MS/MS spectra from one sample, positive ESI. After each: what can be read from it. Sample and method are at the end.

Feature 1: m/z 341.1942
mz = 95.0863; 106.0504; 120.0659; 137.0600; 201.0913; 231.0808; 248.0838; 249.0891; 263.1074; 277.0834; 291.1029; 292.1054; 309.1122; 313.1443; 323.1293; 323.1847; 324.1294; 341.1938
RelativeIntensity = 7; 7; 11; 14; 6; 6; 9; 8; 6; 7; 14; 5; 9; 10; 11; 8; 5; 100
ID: Losses from the precursor: H2O to 323.1847. Small ions: 120.0659 C4H10NO3+, 106.0504 C3H8NO3+, 95.0863 C7H11+. No confident formula. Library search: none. Elutes at 753 s.

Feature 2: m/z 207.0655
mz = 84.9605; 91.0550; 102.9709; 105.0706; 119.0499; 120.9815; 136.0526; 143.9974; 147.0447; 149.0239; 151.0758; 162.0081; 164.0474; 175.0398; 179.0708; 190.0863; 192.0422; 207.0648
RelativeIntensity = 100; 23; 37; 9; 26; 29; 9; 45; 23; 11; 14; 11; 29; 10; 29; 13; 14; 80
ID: Losses from the precursor: CO to 179.0708, C2H7N to 162.0081, C2H4O2 to 147.0447. Small ions: 149.0239 C8H5O3+, 105.0706 C8H9+, 91.0550 C7H7+. Often a marker: 91.0550 (benzyl or tropylium); isomers are possible. No confident formula. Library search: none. Elutes at 756 s.

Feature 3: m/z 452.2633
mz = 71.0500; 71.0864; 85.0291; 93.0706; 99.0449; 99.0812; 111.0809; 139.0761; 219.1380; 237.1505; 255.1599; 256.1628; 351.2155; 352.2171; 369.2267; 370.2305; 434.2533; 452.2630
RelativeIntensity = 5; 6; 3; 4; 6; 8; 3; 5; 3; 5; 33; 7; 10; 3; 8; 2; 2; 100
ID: Best ion formula, uncertain: C22H39NNaO7+. Another ion of the same compound would help confirm this. Estimated probability 0.60. Elutes at 755 s.
Assigned peaks: 452.2630 C22H39NNaO7+ precursor; 434.2533 C22H37NNaO6+ (loss of H2O); 369.2267 C18H34NaO6+ (loss of C4H5NO); 351.2155 C18H32NaO5+ (loss of C4H7NO2); 255.1599 C14H23O4+ (loss of C8H16NNaO3); 237.1505 C14H21O3+; 139.0761 C8H11O2+; 111.0809 C7H11O+; 99.0812 C6H11O+; 99.0449 C5H7O2+; 93.0706 C7H9+; 85.0291 C4H5O2+; 71.0864 C5H11+; 71.0500 C4H7O+

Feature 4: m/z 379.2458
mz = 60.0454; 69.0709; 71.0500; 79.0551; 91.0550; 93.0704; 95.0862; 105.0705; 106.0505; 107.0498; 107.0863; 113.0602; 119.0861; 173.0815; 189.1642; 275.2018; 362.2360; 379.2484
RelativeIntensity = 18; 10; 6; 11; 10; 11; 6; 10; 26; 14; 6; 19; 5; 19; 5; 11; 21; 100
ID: Best ion formula, uncertain: C22H35O5+. Estimated probability 0.64. Elutes at 756 s.
Assigned peaks: 379.2484 C22H35O5+ precursor; 275.2018 C18H27O2+ (loss of C4H8O3); 189.1642 C14H21+ (loss of C8H14O5); 173.0815 C8H13O4+; 119.0861 C9H11+; 113.0602 C6H9O2+; 107.0863 C8H11+; 107.0498 C7H7O+; 105.0705 C8H9+; 95.0862 C7H11+; 93.0704 C7H9+; 91.0550 C7H7+; 79.0551 C6H7+; 71.0500 C4H7O+; 69.0709 C5H9+

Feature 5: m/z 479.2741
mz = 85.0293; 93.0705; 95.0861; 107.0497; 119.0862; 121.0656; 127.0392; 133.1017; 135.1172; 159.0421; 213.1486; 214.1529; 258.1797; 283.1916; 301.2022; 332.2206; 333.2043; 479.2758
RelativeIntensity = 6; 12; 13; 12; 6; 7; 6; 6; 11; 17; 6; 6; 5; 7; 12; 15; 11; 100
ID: Small ions: 135.1172 C10H15+, 133.1017 C10H13+, 127.0392 C6H7O3+, 121.0656 C8H9O+, 119.0862 C9H11+, 107.0497 C7H7O+, 95.0861 C7H11+, 93.0705 C7H9+, 85.0293 C4H5O2+. No confident formula. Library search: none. Elutes at 755 s.

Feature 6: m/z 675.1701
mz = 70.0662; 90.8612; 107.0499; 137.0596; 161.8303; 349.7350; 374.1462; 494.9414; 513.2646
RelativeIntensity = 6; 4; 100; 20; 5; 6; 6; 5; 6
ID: C30H36KO15+; most likely C30H36O15 as [M+K]+. No structure assigned. Another ion of the same compound would help confirm this. Estimated probability 0.87. Elutes at 752 s.
Assigned peaks: 137.0596 C8H9O2+; 107.0499 C7H7O+

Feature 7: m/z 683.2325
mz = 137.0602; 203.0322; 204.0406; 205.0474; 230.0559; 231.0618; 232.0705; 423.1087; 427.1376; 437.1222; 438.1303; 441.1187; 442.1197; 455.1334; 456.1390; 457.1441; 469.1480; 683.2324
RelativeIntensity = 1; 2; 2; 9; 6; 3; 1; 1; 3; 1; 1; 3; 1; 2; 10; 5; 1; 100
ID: C33H40NaO14+; most likely C33H40O14 as [M+Na]+. No structure assigned. Likely class: Furanoid lignans. Estimated probability 0.98. Elutes at 757 s.
Assigned peaks: 683.2324 C33H40NaO14+ precursor; 469.1480 C23H26NaO9+; 455.1334 C22H24NaO9+; 441.1187 C21H22NaO9+; 437.1222 C22H22NaO8+; 427.1376 C21H24NaO8+; 230.0559 C11H11NaO4+•; 205.0474 C9H10NaO4+; 204.0406 C9H9NaO4+•; 203.0322 C9H8NaO4+; 137.0602 C8H9O2+

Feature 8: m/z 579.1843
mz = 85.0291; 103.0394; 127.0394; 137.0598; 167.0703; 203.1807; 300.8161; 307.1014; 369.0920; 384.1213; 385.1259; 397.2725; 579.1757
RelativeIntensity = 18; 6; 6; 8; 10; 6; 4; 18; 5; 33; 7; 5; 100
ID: Small ions: 127.0394 C6H7O3+, 103.0394 C4H7O3+, 85.0291 C4H5O2+. No confident formula. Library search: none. Elutes at 755 s.

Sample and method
Organism or sample type: Cyrtopodium glutiniferum
Mass spectrometer: Q Exactive Plus
Preparation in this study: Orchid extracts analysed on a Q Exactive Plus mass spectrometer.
Dataset: Cyrtopodium glutiniferum Atlantic Forest
